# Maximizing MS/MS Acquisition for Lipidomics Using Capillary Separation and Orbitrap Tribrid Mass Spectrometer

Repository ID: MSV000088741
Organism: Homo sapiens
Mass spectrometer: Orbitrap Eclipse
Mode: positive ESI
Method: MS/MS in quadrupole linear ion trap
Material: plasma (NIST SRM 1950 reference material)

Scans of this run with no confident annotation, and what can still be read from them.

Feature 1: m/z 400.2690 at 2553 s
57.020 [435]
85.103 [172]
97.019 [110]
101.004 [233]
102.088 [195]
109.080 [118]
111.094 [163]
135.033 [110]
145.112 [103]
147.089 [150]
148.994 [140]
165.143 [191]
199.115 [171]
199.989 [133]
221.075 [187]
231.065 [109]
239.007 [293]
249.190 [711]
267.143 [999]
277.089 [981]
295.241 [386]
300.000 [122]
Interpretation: Ion formula probably C21H38NO6+. Much of the strong signal is not assigned to this ion.

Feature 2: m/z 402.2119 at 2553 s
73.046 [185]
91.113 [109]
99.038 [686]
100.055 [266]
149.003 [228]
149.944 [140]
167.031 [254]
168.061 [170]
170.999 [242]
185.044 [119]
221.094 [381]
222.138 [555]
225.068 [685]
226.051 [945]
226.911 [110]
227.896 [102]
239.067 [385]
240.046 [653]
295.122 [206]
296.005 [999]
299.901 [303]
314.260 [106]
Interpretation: Likely siloxane background ion. A better scan would help confirm this. Estimated probability 0.93.

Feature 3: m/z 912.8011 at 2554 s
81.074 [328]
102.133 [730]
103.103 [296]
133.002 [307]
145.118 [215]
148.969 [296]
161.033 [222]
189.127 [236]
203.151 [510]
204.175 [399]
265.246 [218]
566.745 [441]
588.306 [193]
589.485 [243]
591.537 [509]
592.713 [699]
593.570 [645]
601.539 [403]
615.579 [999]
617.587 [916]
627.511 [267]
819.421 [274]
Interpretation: Composition C58H106NO6+; not identified further.

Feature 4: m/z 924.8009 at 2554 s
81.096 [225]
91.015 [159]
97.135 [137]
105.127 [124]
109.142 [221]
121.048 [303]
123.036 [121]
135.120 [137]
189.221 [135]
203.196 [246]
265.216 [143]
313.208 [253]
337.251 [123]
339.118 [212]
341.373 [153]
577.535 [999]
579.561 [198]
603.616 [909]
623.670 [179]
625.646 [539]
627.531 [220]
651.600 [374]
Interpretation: Composition C59H106NO6+; not identified further.

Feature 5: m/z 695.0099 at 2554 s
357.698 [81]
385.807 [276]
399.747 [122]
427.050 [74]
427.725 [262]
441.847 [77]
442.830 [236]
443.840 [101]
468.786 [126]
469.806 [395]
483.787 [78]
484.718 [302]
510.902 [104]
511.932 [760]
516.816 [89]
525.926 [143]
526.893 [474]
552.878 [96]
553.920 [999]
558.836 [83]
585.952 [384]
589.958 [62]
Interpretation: Likely inorganic or metal-containing ion. Estimated probability 0.65.

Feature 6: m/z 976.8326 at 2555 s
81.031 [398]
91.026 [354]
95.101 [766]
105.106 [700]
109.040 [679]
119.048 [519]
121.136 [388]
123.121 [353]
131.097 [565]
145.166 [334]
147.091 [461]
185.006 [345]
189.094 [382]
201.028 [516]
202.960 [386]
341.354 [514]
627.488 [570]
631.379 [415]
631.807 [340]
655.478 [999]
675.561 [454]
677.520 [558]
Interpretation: Ion formula probably C63H110NO6+. Much of the strong signal is not assigned to this ion.

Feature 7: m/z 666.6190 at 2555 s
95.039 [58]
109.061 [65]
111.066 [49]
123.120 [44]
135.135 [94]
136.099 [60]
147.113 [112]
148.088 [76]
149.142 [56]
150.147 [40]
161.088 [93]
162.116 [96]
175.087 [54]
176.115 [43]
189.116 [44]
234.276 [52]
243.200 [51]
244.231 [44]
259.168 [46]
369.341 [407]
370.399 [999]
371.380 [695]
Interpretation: Composition C45H80NO2+; not identified further. A better scan would help confirm this. Much of the strong signal is not assigned to this ion.

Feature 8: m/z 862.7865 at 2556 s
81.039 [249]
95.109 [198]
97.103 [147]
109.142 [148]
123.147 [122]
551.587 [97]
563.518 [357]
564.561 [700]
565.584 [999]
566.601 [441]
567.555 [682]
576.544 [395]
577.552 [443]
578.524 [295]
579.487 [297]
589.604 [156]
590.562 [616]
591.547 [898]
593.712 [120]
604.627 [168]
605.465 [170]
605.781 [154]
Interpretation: Ion formula probably C54H104NO6+.

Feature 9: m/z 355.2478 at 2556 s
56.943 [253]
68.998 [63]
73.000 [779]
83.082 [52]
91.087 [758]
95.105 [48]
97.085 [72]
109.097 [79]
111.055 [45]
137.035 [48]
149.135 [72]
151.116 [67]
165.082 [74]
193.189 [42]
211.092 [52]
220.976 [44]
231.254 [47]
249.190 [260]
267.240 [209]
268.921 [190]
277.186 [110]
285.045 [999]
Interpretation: Likely siloxane background ion. A better scan would help confirm this. Estimated probability 0.93.

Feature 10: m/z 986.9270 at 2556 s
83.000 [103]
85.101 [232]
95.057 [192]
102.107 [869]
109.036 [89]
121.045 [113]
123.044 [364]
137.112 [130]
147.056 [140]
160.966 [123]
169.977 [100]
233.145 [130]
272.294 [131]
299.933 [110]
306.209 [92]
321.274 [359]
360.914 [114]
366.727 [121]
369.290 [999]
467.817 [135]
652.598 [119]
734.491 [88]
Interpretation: No confident formula. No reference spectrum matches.

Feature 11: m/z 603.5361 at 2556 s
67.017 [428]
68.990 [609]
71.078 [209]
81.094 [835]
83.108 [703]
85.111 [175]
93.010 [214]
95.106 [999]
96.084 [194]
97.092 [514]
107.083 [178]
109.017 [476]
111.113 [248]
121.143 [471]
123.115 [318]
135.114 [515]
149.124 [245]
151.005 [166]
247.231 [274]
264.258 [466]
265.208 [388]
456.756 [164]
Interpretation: Ion formula probably C39H71O4+. A better scan would help confirm this. Much of the strong signal is not assigned to this ion.

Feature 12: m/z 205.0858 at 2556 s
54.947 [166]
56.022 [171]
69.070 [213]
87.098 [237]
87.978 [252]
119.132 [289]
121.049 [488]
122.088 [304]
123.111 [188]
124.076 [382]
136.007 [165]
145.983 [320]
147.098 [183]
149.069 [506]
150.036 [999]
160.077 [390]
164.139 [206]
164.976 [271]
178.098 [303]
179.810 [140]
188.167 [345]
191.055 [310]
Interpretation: No confident formula. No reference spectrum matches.

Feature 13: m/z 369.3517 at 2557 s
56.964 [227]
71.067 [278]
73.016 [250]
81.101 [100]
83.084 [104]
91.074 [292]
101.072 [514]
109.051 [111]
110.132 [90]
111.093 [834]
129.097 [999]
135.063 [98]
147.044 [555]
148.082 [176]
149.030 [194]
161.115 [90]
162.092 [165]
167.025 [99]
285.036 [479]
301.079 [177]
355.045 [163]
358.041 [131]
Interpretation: Ion formula probably C27H45+. May be an in-source fragment. Much of the strong signal is not assigned to this ion.

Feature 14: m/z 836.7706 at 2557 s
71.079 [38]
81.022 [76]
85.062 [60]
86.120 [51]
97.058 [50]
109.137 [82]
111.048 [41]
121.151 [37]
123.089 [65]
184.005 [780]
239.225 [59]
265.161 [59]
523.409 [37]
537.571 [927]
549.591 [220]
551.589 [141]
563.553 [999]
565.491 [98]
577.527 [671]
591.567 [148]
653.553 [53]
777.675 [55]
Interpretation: Ion formula probably C52H102NO6+.

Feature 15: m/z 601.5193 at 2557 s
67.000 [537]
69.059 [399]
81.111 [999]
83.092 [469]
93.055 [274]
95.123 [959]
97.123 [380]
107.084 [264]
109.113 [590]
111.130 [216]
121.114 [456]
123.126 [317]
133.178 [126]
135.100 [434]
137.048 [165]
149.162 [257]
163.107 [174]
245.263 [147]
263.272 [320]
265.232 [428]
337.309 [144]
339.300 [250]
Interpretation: Ion formula probably C39H69O4+. A better scan would help confirm this. Much of the strong signal is not assigned to this ion.

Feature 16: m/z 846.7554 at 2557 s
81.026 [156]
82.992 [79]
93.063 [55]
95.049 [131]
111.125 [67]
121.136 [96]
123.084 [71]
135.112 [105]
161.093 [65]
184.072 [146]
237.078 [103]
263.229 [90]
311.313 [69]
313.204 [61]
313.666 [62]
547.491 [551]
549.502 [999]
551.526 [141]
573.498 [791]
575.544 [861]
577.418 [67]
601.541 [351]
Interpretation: Fragments: 547.491 C32H67O6+, 95.049 C6H7O+. Ion formula probably C53H100NO6+.

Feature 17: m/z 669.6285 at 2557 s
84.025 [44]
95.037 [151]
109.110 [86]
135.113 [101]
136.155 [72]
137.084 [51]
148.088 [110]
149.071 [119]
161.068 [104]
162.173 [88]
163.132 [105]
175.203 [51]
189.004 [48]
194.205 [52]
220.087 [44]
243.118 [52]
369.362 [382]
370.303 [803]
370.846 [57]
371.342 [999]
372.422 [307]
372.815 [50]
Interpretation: No confident formula. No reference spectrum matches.

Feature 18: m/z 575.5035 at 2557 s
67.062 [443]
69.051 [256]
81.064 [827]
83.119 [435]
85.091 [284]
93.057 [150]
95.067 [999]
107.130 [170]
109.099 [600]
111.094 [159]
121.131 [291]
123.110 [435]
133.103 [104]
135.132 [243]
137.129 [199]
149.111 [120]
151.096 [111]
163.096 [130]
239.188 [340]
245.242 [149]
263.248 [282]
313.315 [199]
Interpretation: Composition C37H67O4+; not identified further. A better scan would help confirm this.

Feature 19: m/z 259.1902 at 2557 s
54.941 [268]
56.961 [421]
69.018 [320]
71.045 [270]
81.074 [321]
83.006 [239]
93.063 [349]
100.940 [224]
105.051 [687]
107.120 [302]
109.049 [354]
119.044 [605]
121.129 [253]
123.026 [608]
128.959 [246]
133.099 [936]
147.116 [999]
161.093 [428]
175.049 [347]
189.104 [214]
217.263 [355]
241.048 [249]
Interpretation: Ion formula probably C14H27O4+. Much of the strong signal is not assigned to this ion.

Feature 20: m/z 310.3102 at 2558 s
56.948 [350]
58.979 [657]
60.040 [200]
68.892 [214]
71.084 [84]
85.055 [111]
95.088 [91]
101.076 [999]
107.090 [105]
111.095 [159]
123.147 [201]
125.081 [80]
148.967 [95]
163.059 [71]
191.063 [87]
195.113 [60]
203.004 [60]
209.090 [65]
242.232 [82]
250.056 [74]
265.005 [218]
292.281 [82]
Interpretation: Ion formula probably C20H40NO+. Much of the strong signal is not assigned to this ion.

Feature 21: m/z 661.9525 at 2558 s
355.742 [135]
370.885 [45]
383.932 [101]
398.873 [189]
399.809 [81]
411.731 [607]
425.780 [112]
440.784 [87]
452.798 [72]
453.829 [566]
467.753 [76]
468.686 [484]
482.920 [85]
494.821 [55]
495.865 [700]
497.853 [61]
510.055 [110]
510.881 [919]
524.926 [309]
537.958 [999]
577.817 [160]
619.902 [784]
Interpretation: Likely inorganic or metal-containing ion. Estimated probability 0.65.

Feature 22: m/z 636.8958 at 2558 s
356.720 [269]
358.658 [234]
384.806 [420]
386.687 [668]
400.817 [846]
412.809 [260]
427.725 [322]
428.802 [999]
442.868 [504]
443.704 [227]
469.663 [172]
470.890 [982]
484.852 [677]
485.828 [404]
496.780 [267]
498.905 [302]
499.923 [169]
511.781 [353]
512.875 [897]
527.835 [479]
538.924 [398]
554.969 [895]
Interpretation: Likely inorganic or metal-containing ion. Estimated probability 0.65.
